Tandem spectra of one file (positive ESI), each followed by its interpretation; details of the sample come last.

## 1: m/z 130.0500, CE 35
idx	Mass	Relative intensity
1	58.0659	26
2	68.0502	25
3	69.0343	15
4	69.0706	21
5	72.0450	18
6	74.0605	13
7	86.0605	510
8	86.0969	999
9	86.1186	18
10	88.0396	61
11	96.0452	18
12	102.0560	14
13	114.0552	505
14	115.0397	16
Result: Best ion formula, uncertain: C5H8NO3+. Elutes at 23.7 min.

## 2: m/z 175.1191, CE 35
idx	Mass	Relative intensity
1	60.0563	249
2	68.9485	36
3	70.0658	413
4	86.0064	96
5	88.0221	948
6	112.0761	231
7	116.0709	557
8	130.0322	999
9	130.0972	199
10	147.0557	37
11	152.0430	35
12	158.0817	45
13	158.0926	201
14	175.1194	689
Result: Tentatively Arginine, NC(N)=NCCCC(N)C(=O)O (C6H14N4O2, [M+H]+). Elutes at 23.8 min.

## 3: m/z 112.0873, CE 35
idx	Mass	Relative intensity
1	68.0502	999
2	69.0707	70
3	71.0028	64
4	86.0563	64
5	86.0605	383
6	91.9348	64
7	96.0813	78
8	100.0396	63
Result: Best ion formula, uncertain: C5H10N3+. The call may need more than this one scan. Elutes at 24.1 min.
Ranked candidates for C5H9N3 [M+H]+: 0.26 Histamine, NCCc1c[nH]cn1; 0.74 other
Fragment ions: 68.0502: C4H6N+ (loss of CH4N2)

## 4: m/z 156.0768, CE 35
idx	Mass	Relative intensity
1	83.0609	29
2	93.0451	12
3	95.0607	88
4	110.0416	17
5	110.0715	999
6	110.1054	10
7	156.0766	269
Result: Likely histidine, NC(Cc1c[nH]cn1)C(=O)O or a close isomer (C6H9N3O2, [M+H]+). Class: Carboxylic acids and derivatives. Elutes at 24.4 min.
Ranked candidates for C6H9N3O2 [M+H]+: 0.49 histidine, NC(Cc1c[nH]cn1)C(=O)O; 0.51 other
Fragment ions: 156.0766: precursor; 110.0715: C5H8N3+ (loss of CH2O2); 95.0607: C5H7N2+ (loss of CH3NO2)

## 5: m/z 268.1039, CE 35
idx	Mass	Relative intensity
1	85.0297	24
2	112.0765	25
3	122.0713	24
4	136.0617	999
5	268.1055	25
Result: [M+H]+ of C10H13N5O4, probably Adenosine, Nc1ncnc2c1ncn2C1OC(CO)C(O)C1O. Elutes at 24.3 min.
Ranked candidates for C10H13N5O4 [M+H]+: 0.84 Adenosine, Nc1ncnc2c1ncn2C1OC(CO)C(O)C1O; 0.16 other
Fragment ions: 268.1055: precursor; 136.0617: C5H6N5+ protonated adenine

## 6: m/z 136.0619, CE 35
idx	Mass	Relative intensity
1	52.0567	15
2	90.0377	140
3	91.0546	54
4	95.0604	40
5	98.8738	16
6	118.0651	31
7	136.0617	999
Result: Best ion formula, uncertain: C5H6N5+. The spectrum may be mixed. Elutes at 23.7 min.

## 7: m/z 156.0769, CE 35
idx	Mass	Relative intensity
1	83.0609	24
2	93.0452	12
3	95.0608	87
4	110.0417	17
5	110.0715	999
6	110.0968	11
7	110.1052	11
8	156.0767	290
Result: Likely histidine, NC(Cc1c[nH]cn1)C(=O)O or a close isomer (C6H9N3O2, [M+H]+). Class: Carboxylic acids and derivatives. Elutes at 23.6 min.
Ranked candidates for C6H9N3O2 [M+H]+: 0.49 histidine, NC(Cc1c[nH]cn1)C(=O)O; 0.51 other
Fragment ions: 156.0767: precursor; 110.0715: C5H8N3+ (loss of CH2O2); 95.0608: C5H7N2+ (loss of CH3NO2)

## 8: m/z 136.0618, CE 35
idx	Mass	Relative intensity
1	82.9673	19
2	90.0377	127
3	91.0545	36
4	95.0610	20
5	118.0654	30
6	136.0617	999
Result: Best ion formula, uncertain: C5H6N5+. The spectrum may be mixed. Elutes at 24.5 min.

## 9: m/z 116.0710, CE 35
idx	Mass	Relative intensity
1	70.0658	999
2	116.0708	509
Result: [M+H]+ of C5H9NO2, probably Proline, O=C(O)C1CCCN1. Class: Carboxylic acids and derivatives. A better scan would help confirm this. Elutes at 24.2 min.
Ranked candidates for C5H9NO2 [M+H]+: 0.85 Proline, O=C(O)C1CCCN1; 0.15 other
Fragment ions: 116.0708: precursor; 70.0658: C4H8N+ pyrrolinium (proline/pyrrolidine immonium)

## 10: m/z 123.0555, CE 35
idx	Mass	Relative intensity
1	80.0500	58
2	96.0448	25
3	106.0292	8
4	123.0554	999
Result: Tentatively Nicotinamide, NC(=O)c1cccnc1 (C6H6N2O, [M+H]+). Class: Pyridines and derivatives. Elutes at 24.0 min.
Ranked candidates for C6H6N2O [M+H]+: 0.65 Nicotinamide, NC(=O)c1cccnc1; 0.35 other
Fragment ions: 123.0554: precursor; 106.0292: C6H4NO+ (loss of NH3); 96.0448: C5H6NO+ (loss of HCN); 80.0500: C5H6N+ (loss of HNCO)

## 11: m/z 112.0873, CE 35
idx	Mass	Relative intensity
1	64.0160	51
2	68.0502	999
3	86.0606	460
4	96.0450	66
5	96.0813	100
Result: Likely formula C5H9N3 ([M+H]+, ion C5H10N3+). Elutes at 24.6 min.
Ranked candidates for C5H9N3 [M+H]+: 0.24 Histamine, NCCc1c[nH]cn1; 0.76 other
Fragment ions: 68.0502: C4H6N+ (loss of CH4N2)

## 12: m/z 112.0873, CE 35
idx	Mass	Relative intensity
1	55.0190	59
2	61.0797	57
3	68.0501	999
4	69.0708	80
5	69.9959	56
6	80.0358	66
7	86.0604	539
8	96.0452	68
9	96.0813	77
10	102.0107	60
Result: Likely formula C5H9N3 ([M+H]+, ion C5H10N3+). Elutes at 23.7 min.
Ranked candidates for C5H9N3 [M+H]+: 0.24 Histamine, NCCc1c[nH]cn1; 0.76 other
Fragment ions: 68.0501: C4H6N+ (loss of CH4N2)

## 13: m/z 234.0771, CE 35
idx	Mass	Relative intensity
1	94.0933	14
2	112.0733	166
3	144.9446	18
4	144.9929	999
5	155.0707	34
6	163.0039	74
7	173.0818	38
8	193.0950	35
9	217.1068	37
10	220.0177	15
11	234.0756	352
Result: Likely formula C7H17NO4S ([M+Na]+, ion C7H17NNaO4S+). Class: Organic sulfonic acids and derivatives. Elutes at 24.2 min.
Ranked candidates for C7H17NO4S [M+Na]+: 0.35 C[N+](C)(CCO)CCCS(=O)(=O)[O-]; 0.65 other
Fragment ions: 234.0756: precursor; 163.0039: C3H8NaO4S+ (loss of C4H9N); 144.9929: C3H6NaO3S+ (loss of C4H11NO); 112.0733: C4H11NNaO+

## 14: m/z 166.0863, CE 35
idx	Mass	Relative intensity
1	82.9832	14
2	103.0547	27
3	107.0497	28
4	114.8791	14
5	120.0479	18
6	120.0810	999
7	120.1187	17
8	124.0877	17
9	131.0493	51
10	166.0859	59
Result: Likely Phenylalanine, NC(Cc1ccccc1)C(=O)O or a close isomer (C9H11NO2, [M+H]+). Class: Carboxylic acids and derivatives. Elutes at 24.4 min.
Ranked candidates for C9H11NO2 [M+H]+: 0.47 Phenylalanine, NC(Cc1ccccc1)C(=O)O; 0.53 other
Fragment ions: 166.0859: precursor; 131.0493: C9H7O+ (loss of H2O + NH3); 120.0810: C8H10N+ (loss of CH2O2)

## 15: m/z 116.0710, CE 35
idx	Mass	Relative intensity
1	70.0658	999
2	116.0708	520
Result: Likely formula C5H9NO2 ([M+H]+, ion C5H10NO2+). Class: Carboxylic acids and derivatives. A better scan would help confirm this. Elutes at 23.4 min.
Ranked candidates for C5H9NO2 [M+H]+: 0.29 Proline, O=C(O)C1CCCN1; 0.04 Allylglycine, C=CCC(N)C(=O)O; 0.67 other
Fragment ions: 116.0708: precursor; 70.0658: C4H8N+ (loss of CH2O2)

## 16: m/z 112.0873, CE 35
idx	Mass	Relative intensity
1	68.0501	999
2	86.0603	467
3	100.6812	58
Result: Likely formula C5H9N3 ([M+H]+, ion C5H10N3+). Elutes at 23.3 min.
Ranked candidates for C5H9N3 [M+H]+: 0.24 Histamine, NCCc1c[nH]cn1; 0.76 other
Fragment ions: 68.0501: C4H6N+ (loss of CH4N2)

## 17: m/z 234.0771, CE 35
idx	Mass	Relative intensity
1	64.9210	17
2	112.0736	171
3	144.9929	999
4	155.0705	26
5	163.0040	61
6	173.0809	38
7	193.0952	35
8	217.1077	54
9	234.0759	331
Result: Likely formula C7H17NO4S ([M+Na]+, ion C7H17NNaO4S+). Class: Organic sulfonic acids and derivatives. Elutes at 23.8 min.
Ranked candidates for C7H17NO4S [M+Na]+: 0.35 C[N+](C)(CCO)CCCS(=O)(=O)[O-]; 0.65 other
Fragment ions: 234.0759: precursor; 163.0040: C3H8NaO4S+ (loss of C4H9N); 144.9929: C3H6NaO3S+ (loss of C4H11NO); 112.0736: C4H11NNaO+

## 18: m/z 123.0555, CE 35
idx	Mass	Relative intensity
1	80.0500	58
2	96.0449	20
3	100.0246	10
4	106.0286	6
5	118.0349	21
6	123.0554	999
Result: [M+H]+ of C6H6N2O; a weak lead is Nicotinamide, NC(=O)c1cccnc1 or something close to it. Class: Pyridines and derivatives. Elutes at 23.2 min.
Ranked candidates for C6H6N2O [M+H]+: 0.45 Nicotinamide, NC(=O)c1cccnc1; 0.04 Isonicotinamide, NC(=O)c1ccncc1; 0.51 other
Fragment ions: 123.0554: precursor; 106.0286: C6H4NO+ (loss of NH3); 96.0449: C5H6NO+ (loss of HCN); 80.0500: C5H6N+ (loss of HNCO)

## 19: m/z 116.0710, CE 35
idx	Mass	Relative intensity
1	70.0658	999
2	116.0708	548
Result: [M+H]+ of C5H9NO2, probably Proline, O=C(O)C1CCCN1. Class: Carboxylic acids and derivatives. A better scan would help confirm this. Elutes at 23.8 min.
Ranked candidates for C5H9NO2 [M+H]+: 0.85 Proline, O=C(O)C1CCCN1; 0.15 other
Fragment ions: 116.0708: precursor; 70.0658: C4H8N+ pyrrolinium (proline/pyrrolidine immonium)

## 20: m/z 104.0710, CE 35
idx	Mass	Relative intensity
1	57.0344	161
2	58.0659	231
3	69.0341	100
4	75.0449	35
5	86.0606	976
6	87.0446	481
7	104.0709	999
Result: [M+H]+ of C4H9NO2; a weak lead is 3-aminoisobutanoic acid, CC(CN)C(=O)O or something close to it. Elutes at 24.5 min.
Ranked candidates for C4H9NO2 [M+H]+: 0.39 3-aminoisobutanoic acid, CC(CN)C(=O)O; 0.61 other
Fragment ions: 104.0709: precursor; 87.0446: C4H7O2+ (loss of NH3); 86.0606: C4H8NO+ (loss of H2O); 69.0341: C4H5O+ (loss of H2O + NH3); 58.0659: C3H8N+ (loss of CH2O2); 57.0344: C3H5O+ (loss of CH5NO)

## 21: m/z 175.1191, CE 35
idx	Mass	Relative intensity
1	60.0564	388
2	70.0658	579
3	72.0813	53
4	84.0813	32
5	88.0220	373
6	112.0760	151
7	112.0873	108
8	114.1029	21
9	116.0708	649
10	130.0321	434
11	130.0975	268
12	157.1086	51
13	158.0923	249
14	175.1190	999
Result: [M+H]+ of C6H14N4O2; a weak lead is Arginine, NC(N)=NCCCC(N)C(=O)O or something close to it. Class: Carboxylic acids and derivatives. Elutes at 23.4 min.
Ranked candidates for C6H14N4O2 [M+H]+: 0.35 Arginine, NC(N)=NCCCC(N)C(=O)O; 0.65 other
Fragment ions: 175.1190: precursor; 158.0923: C6H12N3O2+ (loss of NH3); 157.1086: C6H13N4O+ (loss of H2O); 130.0975: C5H12N3O+ (loss of CH3NO); 116.0708: C5H10NO2+ (loss of CH5N3); 112.0873: C5H10N3+ (loss of CH5NO2); 84.0813: C5H10N+ (loss of CH5N3O2); 72.0813: C4H10N+; 70.0658: C4H8N+

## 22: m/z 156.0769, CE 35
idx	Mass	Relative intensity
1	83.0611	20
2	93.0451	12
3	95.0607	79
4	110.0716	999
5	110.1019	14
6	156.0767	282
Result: Likely histidine, NC(Cc1c[nH]cn1)C(=O)O or a close isomer (C6H9N3O2, [M+H]+). Class: Carboxylic acids and derivatives. Elutes at 24.0 min.
Ranked candidates for C6H9N3O2 [M+H]+: 0.49 histidine, NC(Cc1c[nH]cn1)C(=O)O; 0.51 other
Fragment ions: 156.0767: precursor; 110.0716: C5H8N3+ (loss of CH2O2); 95.0607: C5H7N2+ (loss of CH3NO2)

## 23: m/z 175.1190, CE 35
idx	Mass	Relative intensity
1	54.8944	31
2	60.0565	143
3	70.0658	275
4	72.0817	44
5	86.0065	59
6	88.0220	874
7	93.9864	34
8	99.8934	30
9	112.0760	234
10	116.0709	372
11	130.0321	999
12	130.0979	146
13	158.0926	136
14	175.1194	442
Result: Tentatively Arginine, NC(N)=NCCCC(N)C(=O)O (C6H14N4O2, [M+H]+). Some main peaks are unassigned, so the spectrum may be mixed. The spectrum may be mixed. Elutes at 24.2 min.

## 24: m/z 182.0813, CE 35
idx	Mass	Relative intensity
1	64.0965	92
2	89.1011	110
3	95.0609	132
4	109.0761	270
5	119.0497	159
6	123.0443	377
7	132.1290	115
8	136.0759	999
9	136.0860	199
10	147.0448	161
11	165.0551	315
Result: [M+H]+ of C9H11NO3, probably Tyrosine, NC(Cc1ccc(O)cc1)C(=O)O. Class: Carboxylic acids and derivatives. The spectrum may be mixed. Elutes at 24.5 min.
Ranked candidates for C9H11NO3 [M+H]+: 0.90 Tyrosine, NC(Cc1ccc(O)cc1)C(=O)O; 0.10 other
Fragment ions: 165.0551: C9H9O3+ (loss of NH3); 147.0448: C9H7O2+ (loss of H2O + NH3); 136.0759: C8H10NO+ tyrosine immonium; 123.0443: C7H7O2+ (loss of C2H5NO); 119.0497: C8H7O+ (loss of CH5NO2)

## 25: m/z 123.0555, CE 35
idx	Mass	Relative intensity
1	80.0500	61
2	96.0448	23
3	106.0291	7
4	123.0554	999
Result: Tentatively Nicotinamide, NC(=O)c1cccnc1 (C6H6N2O, [M+H]+). Class: Pyridines and derivatives. Elutes at 24.4 min.
Ranked candidates for C6H6N2O [M+H]+: 0.65 Nicotinamide, NC(=O)c1cccnc1; 0.35 other
Fragment ions: 123.0554: precursor; 106.0291: C6H4NO+ (loss of NH3); 96.0448: C5H6NO+ (loss of HCN); 80.0500: C5H6N+ (loss of HNCO)

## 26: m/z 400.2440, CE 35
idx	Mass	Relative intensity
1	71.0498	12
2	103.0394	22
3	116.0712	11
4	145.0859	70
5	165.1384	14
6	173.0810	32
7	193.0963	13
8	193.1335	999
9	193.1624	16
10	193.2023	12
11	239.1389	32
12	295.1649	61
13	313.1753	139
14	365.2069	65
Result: Tentative formulas, best first: C19H34N3O6+, score 0.88. Top candidate: [M+H]+ of C19H33N3O6. Under C19H34N3O6+: peaks explained: 365.2069 C19H29N2O5+, 313.1753 C15H25N2O5+, 295.1649 C15H23N2O4+, 193.1335 C11H17N2O+, 145.0859 C7H13O3+. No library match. Elutes at 23.9 min.

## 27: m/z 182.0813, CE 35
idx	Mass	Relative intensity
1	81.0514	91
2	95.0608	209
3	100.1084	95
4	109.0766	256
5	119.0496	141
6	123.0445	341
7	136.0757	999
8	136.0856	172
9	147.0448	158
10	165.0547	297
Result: [M+H]+ of C9H11NO3, probably Tyrosine, NC(Cc1ccc(O)cc1)C(=O)O. Class: Carboxylic acids and derivatives. Elutes at 23.7 min.
Ranked candidates for C9H11NO3 [M+H]+: 0.90 Tyrosine, NC(Cc1ccc(O)cc1)C(=O)O; 0.10 other
Fragment ions: 165.0547: C9H9O3+ (loss of NH3); 147.0448: C9H7O2+ (loss of H2O + NH3); 136.0757: C8H10NO+ tyrosine immonium; 123.0445: C7H7O2+ (loss of C2H5NO); 119.0496: C8H7O+ (loss of CH5NO2)

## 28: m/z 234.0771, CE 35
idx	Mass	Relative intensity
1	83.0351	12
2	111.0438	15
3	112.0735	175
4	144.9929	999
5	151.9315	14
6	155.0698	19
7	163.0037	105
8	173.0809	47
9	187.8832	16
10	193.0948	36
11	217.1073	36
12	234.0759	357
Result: Likely formula C7H17NO4S ([M+Na]+, ion C7H17NNaO4S+). Class: Organic sulfonic acids and derivatives. Elutes at 23.4 min.
Ranked candidates for C7H17NO4S [M+Na]+: 0.35 C[N+](C)(CCO)CCCS(=O)(=O)[O-]; 0.65 other
Fragment ions: 234.0759: precursor; 163.0037: C3H8NaO4S+ (loss of C4H9N); 144.9929: C3H6NaO3S+ (loss of C4H11NO); 112.0735: C4H11NNaO+

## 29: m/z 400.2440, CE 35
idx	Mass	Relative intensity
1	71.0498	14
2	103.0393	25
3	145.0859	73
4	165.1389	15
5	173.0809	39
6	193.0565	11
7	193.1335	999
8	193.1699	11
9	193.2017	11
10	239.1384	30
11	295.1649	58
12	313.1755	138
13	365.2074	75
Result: Tentative formulas, best first: C19H34N3O6+, score 0.89. Top candidate: [M+H]+ of C19H33N3O6. Under C19H34N3O6+: main product ions: 365.2074 C19H29N2O5+, 313.1755 C15H25N2O5+, 295.1649 C15H23N2O4+, 193.1335 C11H17N2O+, 145.0859 C7H13O3+. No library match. Elutes at 24.3 min.

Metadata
Organism or sample type: Saccharomyces cerevisiae
Instrument: Thermo Q Exactive Orbitrap
Preparation in this study: Cells washed with ammonium acetate, extracted in 80% methanol at -80C, dried and reconstituted in 50% acetonitrile; HILIC (ZIC-pHILIC, pH 9.7) on Vanquish UHPLC with Q Exactive, polarity switching, full scan 70-1000.
Run details: extract: 80% methanol; material: yeast cells; genotype: histone H3 H113N mutant; medium: yeast Synthetic Complete Medium
Study: A pathogenic role for histone H3 copper reductase activity in a yeast model of Friedreich’s Ataxia
